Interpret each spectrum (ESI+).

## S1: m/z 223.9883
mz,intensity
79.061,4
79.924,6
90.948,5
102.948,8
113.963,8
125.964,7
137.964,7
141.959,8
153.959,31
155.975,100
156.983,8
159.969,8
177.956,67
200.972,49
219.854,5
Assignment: Reads as inorganic or metal-containing ion. Estimated probability 0.80. Retention 542 s.

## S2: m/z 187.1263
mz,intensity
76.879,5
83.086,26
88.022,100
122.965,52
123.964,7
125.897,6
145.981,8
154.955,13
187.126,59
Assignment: Best ion formula, uncertain: C9H19N2S+. The call may need more than this one scan. Estimated probability 0.71. Retention 543 s.
Possible structures for C9H18N2S [M+H]+ (probability): 3-cyclohexyl-1,1-dimethylthiourea, CN(C)C(=S)NC1CCCCC1 (38%) | something else (62%)
Peaks: m/z 83.086 C6H11+ loss of C3H8N2S | m/z 88.022 C3H6NS+ loss of C6H13N | m/z 187.126 C9H19N2S+ precursor

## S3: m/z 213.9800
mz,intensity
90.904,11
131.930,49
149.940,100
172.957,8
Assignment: Reads as inorganic or metal-containing ion. Estimated probability 0.80. Retention 543 s.

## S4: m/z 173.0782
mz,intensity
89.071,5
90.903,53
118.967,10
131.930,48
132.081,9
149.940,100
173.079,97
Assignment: Reads as inorganic or metal-containing ion. Estimated probability 0.80. Retention 544 s.

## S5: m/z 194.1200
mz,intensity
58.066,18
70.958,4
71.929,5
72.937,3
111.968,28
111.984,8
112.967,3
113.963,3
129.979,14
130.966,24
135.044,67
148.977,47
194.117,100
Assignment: Likely formula C11H15NO2 ([M+H]+, ion C11H16NO2+). Retention 544 s.

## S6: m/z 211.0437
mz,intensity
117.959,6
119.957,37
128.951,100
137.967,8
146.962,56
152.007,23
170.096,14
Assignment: Reads as inorganic or metal-containing ion. Estimated probability 0.80. Retention 545 s.

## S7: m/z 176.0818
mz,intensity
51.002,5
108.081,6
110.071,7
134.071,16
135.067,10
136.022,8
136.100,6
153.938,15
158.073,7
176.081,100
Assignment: Likely formula C9H9N3O ([M+H]+, ion C9H10N3O+). Retention 547 s.

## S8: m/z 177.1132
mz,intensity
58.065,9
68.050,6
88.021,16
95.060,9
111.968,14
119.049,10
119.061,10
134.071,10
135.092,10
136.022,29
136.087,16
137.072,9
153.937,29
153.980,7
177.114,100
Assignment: Best ion formula, uncertain: C9H13N4+. A better scan would help confirm this. Retention 547 s.

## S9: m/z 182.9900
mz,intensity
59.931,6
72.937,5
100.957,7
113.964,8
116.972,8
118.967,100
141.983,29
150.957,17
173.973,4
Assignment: Reads as inorganic or metal-containing ion. Estimated probability 0.80. Retention 548 s.

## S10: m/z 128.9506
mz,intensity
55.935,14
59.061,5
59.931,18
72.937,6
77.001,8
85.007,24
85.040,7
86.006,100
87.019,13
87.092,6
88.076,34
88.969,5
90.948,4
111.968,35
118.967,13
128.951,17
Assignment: Reads as inorganic or metal-containing ion. A better scan would help confirm this. Estimated probability 0.78. Retention 549 s.

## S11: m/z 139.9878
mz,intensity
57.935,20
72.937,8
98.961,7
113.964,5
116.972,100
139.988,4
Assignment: Likely nickel adduct ion: NiC4H6N2+. Estimated probability 0.60. Retention 550 s.

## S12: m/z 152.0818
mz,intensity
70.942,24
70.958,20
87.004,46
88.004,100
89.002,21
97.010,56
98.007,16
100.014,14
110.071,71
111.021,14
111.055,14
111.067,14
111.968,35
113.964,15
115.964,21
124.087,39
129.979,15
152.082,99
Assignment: Best ion formula, uncertain: C7H10N3O+. Retention 551 s.

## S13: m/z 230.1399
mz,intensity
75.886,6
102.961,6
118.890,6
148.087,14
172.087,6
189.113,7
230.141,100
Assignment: Best ion formula, uncertain: C12H16N5+. Estimated probability 0.65. Retention 553 s.
Peaks: m/z 148.087 C8H10N3+ loss of C4H6N2 | m/z 172.087 C10H10N3+ loss of C2H6N2 | m/z 189.113 C10H13N4+ loss of C2H3N | m/z 230.141 C12H16N5+ precursor

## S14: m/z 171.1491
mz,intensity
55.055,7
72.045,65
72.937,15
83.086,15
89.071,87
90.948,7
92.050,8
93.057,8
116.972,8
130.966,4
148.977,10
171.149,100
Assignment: Tentatively 3-Cyclohexyl-1,1-dimethylurea, CN(C)C(=O)NC1CCCCC1 (C9H18N2O, [M+H]+). Estimated probability 0.59. Retention 556 s.
Possible structures for C9H18N2O [M+H]+ (probability): 3-Cyclohexyl-1,1-dimethylurea, CN(C)C(=O)NC1CCCCC1 (59%) | something else (41%)
Peaks: m/z 55.055 C4H7+ loss of C5H12N2O | m/z 72.045 C3H6NO+ loss of C6H13N | m/z 83.086 C6H11+ loss of C3H8N2O | m/z 89.071 C3H9N2O+ loss of C6H10 | m/z 92.050 C6H6N+ loss of C3H13NO | m/z 171.149 C9H19N2O+ precursor

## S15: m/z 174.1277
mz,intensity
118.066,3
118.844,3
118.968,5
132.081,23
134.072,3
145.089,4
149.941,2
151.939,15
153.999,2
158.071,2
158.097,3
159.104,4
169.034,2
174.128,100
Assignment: [M+H]+ of C12H15N, probably 2,2,4-Trimethyl-1,2-dihydroquinoline, CC1=CC(C)(C)Nc2ccccc21. Estimated probability 0.76. Retention 556 s.
Possible structures for C12H15N [M+H]+ (probability): 2,2,4-Trimethyl-1,2-dihydroquinoline, CC1=CC(C)(C)Nc2ccccc21 (76%) | something else (24%)
Peaks: m/z 118.066 C8H8N+ loss of C4H8 | m/z 132.081 C9H10N+ loss of C3H6 | m/z 145.089 C10H11N+• | m/z 158.097 C11H12N+ loss of CH4 | m/z 159.104 C11H13N+• | m/z 174.128 C12H16N+ precursor

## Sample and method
Organism or sample type: Mus musculus
MS platform: Q Exactive
Time: pre sleep deprivation
Method: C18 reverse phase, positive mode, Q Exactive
Sleep: sleep deprivation
Extract: methanol-water (1:1)
Material: stool
Treatment: BBS (control)
Latitude and longitude as deposited: 42.06 N, 87.67 W
Strain: C57BL/6N
Data set: ONR Primary - Stool
MassIVE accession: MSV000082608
